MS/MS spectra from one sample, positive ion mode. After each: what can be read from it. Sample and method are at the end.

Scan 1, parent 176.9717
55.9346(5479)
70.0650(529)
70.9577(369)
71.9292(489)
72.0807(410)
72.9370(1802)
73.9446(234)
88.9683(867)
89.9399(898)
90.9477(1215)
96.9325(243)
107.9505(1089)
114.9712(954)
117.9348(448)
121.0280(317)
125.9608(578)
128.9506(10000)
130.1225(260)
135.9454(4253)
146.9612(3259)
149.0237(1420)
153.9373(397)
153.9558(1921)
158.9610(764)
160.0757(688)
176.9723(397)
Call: Reads as inorganic or metal-containing ion. Retention time: 1.2 min.

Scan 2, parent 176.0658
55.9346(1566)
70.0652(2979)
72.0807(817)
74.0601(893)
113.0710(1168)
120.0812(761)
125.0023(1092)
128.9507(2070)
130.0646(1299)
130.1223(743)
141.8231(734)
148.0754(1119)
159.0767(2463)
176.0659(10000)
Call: Best ion formula, uncertain: C5H10N3O4+. Possibly formed in the source. Retention time: 1.3 min.

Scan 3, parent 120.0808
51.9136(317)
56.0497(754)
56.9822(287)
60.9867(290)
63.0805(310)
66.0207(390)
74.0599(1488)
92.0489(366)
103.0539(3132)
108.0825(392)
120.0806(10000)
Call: Best ion formula, uncertain: C8H10N+. Retention time: 1.3 min.
Peaks:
  m/z 56.0497 C3H6N+ (C5H4 lost)
  m/z 92.0489 C6H6N+ (C2H4 lost)
  m/z 103.0539 C8H7+ (NH3 lost)
  m/z 120.0806 precursor

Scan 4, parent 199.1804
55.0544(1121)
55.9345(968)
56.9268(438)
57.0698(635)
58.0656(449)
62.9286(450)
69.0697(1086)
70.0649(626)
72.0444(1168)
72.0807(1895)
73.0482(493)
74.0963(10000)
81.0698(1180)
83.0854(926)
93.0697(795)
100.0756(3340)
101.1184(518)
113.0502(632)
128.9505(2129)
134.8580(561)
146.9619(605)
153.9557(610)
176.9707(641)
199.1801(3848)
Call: Likely formula C11H22N2O ([M+H]+, ion C11H23N2O+). Likely class: Organic carbonic acids and derivatives. Retention time: 1.3 min.
Peaks:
  m/z 55.0544 C4H7+
  m/z 57.0698 C4H9+
  m/z 58.0656 C3H8N+
  m/z 69.0697 C5H9+
  m/z 70.0649 C4H8N+
  m/z 72.0444 C3H6NO+
  m/z 72.0807 C4H10N+
  m/z 74.0963 C4H12N+
  m/z 81.0698 C6H9+
  m/z 83.0854 C6H11+
  m/z 93.0697 C7H9+
  m/z 100.0756 C5H10NO+ (C6H13N lost)
  m/z 199.1801 precursor
Ranked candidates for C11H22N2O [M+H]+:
  3-cyclohexyl-1,1-diethylurea, CCN(CC)C(=O)NC1CCCCC1, p=20%
  something else, p=80%

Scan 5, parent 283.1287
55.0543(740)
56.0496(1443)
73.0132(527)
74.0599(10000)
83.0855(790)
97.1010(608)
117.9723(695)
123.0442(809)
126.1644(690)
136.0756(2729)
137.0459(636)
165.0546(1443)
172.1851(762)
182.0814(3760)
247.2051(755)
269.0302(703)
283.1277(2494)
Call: [M+H]+ of C13H18N2O5; a weak lead is Thr-Tyr, CC(O)C(N)C(=O)NC(Cc1ccc(O)cc1)C(=O)O or something close to it. Likely class: Carboxylic acids and derivatives. Retention time: 1.4 min.
Peaks:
  m/z 55.0543 C4H7+
  m/z 56.0496 C3H6N+
  m/z 74.0599 C3H8NO+
  m/z 83.0855 C6H11+
  m/z 97.1010 C7H13+
  m/z 123.0442 C7H7O2+
  m/z 136.0756 C8H10NO+
  m/z 165.0546 C9H9O3+
  m/z 182.0814 C9H12NO3+
  m/z 283.1277 precursor
Ranked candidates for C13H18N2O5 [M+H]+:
  Thr-Tyr, CC(O)C(N)C(=O)NC(Cc1ccc(O)cc1)C(=O)O, p=54%
  something else, p=46%

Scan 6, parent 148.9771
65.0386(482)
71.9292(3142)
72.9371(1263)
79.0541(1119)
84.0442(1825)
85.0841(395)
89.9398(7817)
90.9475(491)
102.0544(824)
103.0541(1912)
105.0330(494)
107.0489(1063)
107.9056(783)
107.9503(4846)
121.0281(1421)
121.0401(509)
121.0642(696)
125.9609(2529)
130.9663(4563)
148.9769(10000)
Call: Probably not a sample metabolite as such: iron adduct ion, FeC2H7NO3+. Retention time: 1.4 min.

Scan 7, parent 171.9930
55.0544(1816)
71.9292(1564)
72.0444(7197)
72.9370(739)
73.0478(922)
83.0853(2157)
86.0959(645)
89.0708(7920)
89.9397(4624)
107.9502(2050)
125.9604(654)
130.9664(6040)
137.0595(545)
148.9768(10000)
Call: Reads as inorganic or metal-containing ion. Retention time: 1.4 min.

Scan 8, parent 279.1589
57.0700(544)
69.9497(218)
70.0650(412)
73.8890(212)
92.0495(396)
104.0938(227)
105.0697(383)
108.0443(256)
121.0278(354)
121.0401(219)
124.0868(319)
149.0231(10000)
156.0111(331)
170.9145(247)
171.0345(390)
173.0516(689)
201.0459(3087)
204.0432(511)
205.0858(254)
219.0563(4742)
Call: Likely Dibutyl phthalate, CCCCOC(=O)c1ccccc1C(=O)OCCCC or a close isomer (C16H22O4, [M+H]+). Retention time: 1.4 min.
Peaks:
  m/z 57.0700 C4H9+
  m/z 149.0231 C8H5O3+
Ranked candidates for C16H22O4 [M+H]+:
  Dibutyl phthalate, CCCCOC(=O)c1ccccc1C(=O)OCCCC, p=76%
  Diisobutyl phthalate, CC(C)COC(=O)c1ccccc1C(=O)OCC(C)C, p=6%
  something else, p=18%

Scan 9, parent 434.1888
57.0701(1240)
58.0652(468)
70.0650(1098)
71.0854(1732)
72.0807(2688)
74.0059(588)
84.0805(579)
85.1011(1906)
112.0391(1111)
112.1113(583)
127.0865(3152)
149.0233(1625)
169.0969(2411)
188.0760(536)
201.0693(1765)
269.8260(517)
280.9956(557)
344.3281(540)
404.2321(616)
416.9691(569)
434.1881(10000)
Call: Best ion formula, uncertain: C17H32N5O4S2+. Retention time: 1.5 min.
Peaks:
  m/z 57.0701 C4H9+
  m/z 58.0652 C3H8N+
  m/z 70.0650 C4H8N+
  m/z 71.0854 C5H11+
  m/z 72.0807 C4H10N+
  m/z 74.0059 C2H4NS+
  m/z 84.0805 C5H10N+
  m/z 85.1011 C6H13+
  m/z 112.0391 C5H6NO2+
  m/z 112.1113 C7H14N+
  m/z 127.0865 C6H11N2O+
  m/z 149.0233 C8H5O3+
  m/z 169.0969 C8H13N2O2+
  m/z 434.1881 precursor

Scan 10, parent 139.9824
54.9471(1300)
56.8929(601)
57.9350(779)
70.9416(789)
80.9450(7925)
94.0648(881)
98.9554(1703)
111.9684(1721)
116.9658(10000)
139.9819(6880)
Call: Reads as inorganic or metal-containing ion. Retention time: 1.5 min.

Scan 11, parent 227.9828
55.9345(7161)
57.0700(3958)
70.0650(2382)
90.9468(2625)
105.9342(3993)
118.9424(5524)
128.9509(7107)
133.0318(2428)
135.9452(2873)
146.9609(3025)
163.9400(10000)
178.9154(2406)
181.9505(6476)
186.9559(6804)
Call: Reads as inorganic or metal-containing ion. Retention time: 1.5 min.

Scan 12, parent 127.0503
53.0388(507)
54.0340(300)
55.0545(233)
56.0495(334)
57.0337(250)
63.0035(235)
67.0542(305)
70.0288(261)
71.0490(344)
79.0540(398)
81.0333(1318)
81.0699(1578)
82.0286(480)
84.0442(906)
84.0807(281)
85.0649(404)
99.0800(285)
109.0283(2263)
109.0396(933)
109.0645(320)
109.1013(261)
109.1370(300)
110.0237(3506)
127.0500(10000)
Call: [M+H]+ of C5H6N2O2, probably Thymine, Cc1cnc(O)nc1O. Likely class: Diazines. Retention time: 1.5 min.
Peaks:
  m/z 53.0388 C4H5+ (CH2N2O2 lost)
  m/z 54.0340 C3H4N+ (C2H3NO2 lost)
  m/z 55.0545 C4H7+ (CN2O2 lost)
  m/z 56.0495 C3H6N+ (C2HNO2 lost)
  m/z 57.0337 C3H5O+ (C2H2N2O lost)
  m/z 70.0288 C3H4NO+ (C2H3NO lost)
  m/z 71.0490 C4H7O+ (CN2O lost)
  m/z 82.0286 C4H4NO+ (CH3NO lost)
  m/z 84.0442 C4H6NO+ (HNCO lost)
  m/z 109.0396 C5H5N2O+ (H2O lost)
  m/z 110.0237 C5H4NO2+ (NH3 lost)
  m/z 127.0500 precursor
Ranked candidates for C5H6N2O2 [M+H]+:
  Thymine, Cc1cnc(O)nc1O, p=86%
  something else, p=14%

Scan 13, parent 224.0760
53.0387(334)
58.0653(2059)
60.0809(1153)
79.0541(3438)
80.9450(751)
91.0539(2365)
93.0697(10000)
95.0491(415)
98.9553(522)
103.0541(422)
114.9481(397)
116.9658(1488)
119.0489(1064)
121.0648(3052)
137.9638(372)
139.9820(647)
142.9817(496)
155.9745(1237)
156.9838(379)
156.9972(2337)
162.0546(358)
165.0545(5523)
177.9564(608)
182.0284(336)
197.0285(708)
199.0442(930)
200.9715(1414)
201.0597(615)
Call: By mass alone: 60.0809 C3H10N+, 58.0653 C3H8N+. Formula: undetermined. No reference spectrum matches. Retention time: 1.6 min.

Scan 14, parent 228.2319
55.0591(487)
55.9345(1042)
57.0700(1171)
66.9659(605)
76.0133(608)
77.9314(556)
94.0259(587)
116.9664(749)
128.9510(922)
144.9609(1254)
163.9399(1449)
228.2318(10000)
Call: Best ion formula, uncertain: C14H30NO+. This scan alone may not settle the call. Retention time: 1.6 min.

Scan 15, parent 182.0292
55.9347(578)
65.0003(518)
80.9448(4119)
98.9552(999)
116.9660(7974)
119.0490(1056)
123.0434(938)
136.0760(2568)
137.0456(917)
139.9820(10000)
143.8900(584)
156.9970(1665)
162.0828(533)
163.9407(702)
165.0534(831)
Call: Reads as inorganic or metal-containing ion. Retention time: 1.6 min.

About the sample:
Organism: Mus musculus
MS platform: Q Exactive
Study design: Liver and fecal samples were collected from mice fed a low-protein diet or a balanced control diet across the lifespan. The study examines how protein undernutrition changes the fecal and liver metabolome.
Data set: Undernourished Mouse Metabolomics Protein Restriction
